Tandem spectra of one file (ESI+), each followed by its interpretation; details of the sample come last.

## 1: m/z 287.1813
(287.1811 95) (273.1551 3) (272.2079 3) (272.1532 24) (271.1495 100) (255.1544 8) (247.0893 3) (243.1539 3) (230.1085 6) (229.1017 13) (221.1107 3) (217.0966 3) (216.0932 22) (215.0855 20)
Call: Ion formula probably C22H23+. RT 4.2 min.
Peaks:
287.1811: C22H23+ precursor
271.1495: C21H19+
229.1017: C18H13+
215.0855: C17H11+

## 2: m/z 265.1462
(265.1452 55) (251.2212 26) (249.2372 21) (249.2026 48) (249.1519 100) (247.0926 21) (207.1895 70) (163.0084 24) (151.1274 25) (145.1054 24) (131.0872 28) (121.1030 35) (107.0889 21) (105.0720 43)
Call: Ion formula C15H21O4+; adduct and structure open. This scan alone may not settle the call. Much of the strong signal is not assigned to this ion. RT 4.3 min.

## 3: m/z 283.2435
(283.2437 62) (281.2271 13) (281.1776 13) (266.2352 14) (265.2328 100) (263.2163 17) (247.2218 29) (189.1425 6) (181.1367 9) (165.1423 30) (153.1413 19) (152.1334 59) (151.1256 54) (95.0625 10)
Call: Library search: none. Formula: undetermined. Precursor loses H2O to 265.2328, 2 H2O to 247.2218. RT 4.3 min.

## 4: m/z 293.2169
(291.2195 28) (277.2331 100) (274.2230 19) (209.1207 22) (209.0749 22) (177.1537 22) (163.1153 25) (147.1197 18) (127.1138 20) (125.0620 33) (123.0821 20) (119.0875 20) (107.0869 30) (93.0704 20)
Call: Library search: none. Formula: undetermined. RT 4.3 min.

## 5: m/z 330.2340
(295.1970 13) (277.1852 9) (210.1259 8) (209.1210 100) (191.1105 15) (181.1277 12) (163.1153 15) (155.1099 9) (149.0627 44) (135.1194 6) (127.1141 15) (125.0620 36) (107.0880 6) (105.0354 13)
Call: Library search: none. Formula: undetermined. Precursor loses H2O + NH3 to 295.1970. RT 4.3 min.

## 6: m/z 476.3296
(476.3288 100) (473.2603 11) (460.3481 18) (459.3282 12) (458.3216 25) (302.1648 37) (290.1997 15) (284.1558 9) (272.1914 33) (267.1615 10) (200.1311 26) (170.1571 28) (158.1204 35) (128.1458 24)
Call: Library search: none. Tentative formulas, best first: C28H47NO3P+ (score 0.89, explains 60%). Top candidate: [M+H]+ of C28H46NO3P. Precursor loses H2O to 458.3216. RT 4.3 min.

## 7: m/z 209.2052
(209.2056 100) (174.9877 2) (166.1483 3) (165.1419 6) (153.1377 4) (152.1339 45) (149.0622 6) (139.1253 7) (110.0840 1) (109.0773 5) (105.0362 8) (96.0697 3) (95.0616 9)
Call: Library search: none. Formula: undetermined. RT 4.3 min.

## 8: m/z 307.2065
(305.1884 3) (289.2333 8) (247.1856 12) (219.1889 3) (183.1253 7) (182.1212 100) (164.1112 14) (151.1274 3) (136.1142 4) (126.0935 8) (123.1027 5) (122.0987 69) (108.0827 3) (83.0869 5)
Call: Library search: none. Formula: undetermined. Precursor loses C2H4O2 to 247.1856. Low-mass fragments fit 126.0935 C7H12NO+. RT 4.4 min.

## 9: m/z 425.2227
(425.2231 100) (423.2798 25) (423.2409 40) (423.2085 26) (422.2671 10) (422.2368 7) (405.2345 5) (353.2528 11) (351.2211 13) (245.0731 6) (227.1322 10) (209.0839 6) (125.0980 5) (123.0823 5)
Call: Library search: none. Formula: undetermined. Precursor loses C2H2O3 to 351.2211. Low-mass fragments fit 125.0980 C8H13O+, 123.0823 C8H11O+. RT 4.4 min.

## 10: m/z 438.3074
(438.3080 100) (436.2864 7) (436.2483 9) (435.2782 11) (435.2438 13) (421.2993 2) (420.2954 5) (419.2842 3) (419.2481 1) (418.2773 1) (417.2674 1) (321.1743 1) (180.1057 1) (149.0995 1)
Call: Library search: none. Formula: undetermined. Precursor loses H2O to 420.2954. RT 4.4 min.

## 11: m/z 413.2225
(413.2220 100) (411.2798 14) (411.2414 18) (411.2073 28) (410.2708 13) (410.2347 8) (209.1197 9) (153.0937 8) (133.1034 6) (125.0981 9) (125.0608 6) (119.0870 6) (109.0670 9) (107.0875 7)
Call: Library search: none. Formula: undetermined. Low-mass fragments fit 125.0981 C8H13O+, 107.0875 C8H11+. RT 4.4 min.

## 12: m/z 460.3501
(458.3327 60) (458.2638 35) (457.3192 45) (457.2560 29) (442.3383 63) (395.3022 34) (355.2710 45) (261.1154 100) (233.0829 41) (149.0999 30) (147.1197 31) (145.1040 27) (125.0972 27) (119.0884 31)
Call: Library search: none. Tentative formulas, best first: C25H50NO4S+ (score 0.28, explains 82%). Precursor loses H2O to 442.3383. RT 4.4 min.

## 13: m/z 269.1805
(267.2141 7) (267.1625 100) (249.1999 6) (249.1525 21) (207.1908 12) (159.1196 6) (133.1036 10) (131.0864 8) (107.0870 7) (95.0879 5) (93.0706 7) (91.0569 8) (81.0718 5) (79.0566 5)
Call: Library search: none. Formula: undetermined. Low-mass fragments fit 107.0870 C8H11+, 93.0706 C7H9+, 81.0718 C6H9+. RT 4.5 min.

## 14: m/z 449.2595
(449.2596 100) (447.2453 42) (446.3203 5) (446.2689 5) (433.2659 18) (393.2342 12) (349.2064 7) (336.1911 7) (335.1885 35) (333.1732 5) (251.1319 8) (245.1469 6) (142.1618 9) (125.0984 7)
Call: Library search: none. Formula: undetermined. RT 4.5 min.

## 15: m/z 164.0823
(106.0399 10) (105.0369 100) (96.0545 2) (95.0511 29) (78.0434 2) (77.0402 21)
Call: Ion formula probably C8H10N3O+. Much of the strong signal is not assigned to this ion. RT 4.5 min.

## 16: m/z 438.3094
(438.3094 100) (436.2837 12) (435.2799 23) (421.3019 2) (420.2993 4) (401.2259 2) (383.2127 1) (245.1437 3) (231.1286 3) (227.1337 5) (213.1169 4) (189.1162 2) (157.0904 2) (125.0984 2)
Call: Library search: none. Formula: undetermined. Precursor loses H2O to 420.2993. RT 4.6 min.

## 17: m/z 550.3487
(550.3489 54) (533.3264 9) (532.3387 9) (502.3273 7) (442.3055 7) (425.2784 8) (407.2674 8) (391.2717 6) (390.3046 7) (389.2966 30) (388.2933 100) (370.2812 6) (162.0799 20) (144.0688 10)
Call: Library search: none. Tentative formulas, best first: C27H53NO8P+ (score 0.61, explains 100%); C29H48N3O7+ (score 0.18, explains 100%). Top candidate: [M+H]+ of C27H52NO8P. Under C27H53NO8P+: fragment formulas: 533.3264 C27H50O8P+, 532.3387 C27H51NO7P+, 502.3273 C26H49NO6P+. Precursor loses C6H10O5 to 388.2933. RT 4.6 min.

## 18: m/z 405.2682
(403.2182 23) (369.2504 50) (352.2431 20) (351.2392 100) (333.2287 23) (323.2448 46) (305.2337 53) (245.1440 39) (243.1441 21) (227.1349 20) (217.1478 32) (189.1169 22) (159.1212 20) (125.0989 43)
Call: Ion formula probably C24H37O5+. This scan alone may not settle the call. Much of the strong signal is not assigned to this ion. RT 4.6 min.

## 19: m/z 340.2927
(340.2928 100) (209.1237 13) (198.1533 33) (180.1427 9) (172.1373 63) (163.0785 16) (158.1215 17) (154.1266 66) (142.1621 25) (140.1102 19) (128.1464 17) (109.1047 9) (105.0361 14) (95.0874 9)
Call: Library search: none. Formula: undetermined. Low-mass fragments fit 95.0874 C7H11+. RT 4.7 min.

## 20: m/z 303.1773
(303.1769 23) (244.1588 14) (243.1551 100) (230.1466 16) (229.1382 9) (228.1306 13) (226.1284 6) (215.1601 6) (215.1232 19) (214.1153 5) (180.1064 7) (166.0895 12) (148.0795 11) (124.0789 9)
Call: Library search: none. Tentative formulas, best first: C14H27N2O3S+ (score 0.12, explains 92%). Precursor loses C2H4O2 to 243.1551. RT 4.8 min.

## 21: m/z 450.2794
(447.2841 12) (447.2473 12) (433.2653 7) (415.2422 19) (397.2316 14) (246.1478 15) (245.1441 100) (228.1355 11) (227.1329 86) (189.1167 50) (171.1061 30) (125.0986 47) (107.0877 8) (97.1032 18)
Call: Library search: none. Formula: undetermined. Precursor loses H2O + NH3 to 415.2422. Low-mass fragments fit 97.1032 C7H13+. RT 4.8 min.

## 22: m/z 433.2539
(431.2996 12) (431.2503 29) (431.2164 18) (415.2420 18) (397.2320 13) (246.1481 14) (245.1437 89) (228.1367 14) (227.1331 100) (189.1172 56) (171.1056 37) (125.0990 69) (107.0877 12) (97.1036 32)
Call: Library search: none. Formula: undetermined. Precursor loses H2O to 415.2420, 2 H2O to 397.2320. RT 4.8 min.

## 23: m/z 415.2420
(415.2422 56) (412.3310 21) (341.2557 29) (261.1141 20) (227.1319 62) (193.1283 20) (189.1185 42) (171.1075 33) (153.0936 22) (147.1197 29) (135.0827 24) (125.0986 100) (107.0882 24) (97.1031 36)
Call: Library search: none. Formula: undetermined. Low-mass fragments fit 97.1031 C7H13+. RT 4.8 min.

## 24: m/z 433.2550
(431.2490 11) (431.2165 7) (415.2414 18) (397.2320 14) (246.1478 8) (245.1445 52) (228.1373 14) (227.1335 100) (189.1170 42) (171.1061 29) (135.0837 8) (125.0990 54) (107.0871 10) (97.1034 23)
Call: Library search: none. Formula: undetermined. Precursor loses H2O to 415.2414, 2 H2O to 397.2320. Low-mass fragments fit 107.0871 C8H11+. RT 4.8 min.

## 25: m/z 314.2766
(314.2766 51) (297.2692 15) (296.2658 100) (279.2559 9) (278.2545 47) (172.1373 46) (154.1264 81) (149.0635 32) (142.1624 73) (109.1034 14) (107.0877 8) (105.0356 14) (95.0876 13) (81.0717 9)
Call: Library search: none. Formula: undetermined. Precursor loses H2O to 296.2658, 2 H2O to 278.2545. Low-mass fragments fit 95.0876 C7H11+, 81.0717 C6H9+. RT 4.8 min.

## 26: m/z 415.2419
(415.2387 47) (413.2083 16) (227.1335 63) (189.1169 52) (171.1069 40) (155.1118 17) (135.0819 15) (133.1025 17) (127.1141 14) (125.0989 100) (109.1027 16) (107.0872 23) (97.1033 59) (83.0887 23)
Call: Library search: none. Formula: undetermined. Low-mass fragments fit 109.1027 C8H13+, 107.0872 C8H11+, 97.1033 C7H13+. RT 4.8 min.

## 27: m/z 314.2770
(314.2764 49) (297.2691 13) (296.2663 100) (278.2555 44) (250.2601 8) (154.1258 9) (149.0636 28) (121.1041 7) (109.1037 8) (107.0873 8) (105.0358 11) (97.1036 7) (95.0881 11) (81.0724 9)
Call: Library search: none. Formula: undetermined. Precursor loses H2O to 296.2663, 2 H2O to 278.2555. Low-mass fragments fit 107.0873 C8H11+. RT 4.9 min.

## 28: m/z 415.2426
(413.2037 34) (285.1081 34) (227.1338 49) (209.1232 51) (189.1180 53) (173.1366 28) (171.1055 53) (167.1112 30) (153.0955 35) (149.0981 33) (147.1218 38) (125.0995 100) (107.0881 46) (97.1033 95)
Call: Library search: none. Formula: undetermined. Low-mass fragments fit 97.1033 C7H13+. RT 4.9 min.

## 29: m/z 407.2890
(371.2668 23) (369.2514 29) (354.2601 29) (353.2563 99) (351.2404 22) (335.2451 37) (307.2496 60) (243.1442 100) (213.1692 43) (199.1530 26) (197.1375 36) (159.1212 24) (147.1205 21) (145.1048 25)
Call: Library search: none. Formula: undetermined. Precursor loses 2 H2O to 371.2668, 3 H2O to 353.2563. RT 4.9 min.

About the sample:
Species: Homo sapiens
Instrument: impact
Study design: Fecal metabolomics of children and adolescents with type 1 diabetes compared with healthy controls. Stool extracts were analysed by untargeted LC-MS/MS, with solvent, resuspension and no-injection blanks and standard mixes as controls.
Run details: material: feces; extract: methanol-water (1:1); clinical group: type 1 diabetes; method: C18 reverse phase, positive ESI, Bruker Maxis Impact
Dataset: SEED Grants - - Fecal
Tags: GNPS, SEED Grants, Metabolomics, Fecal
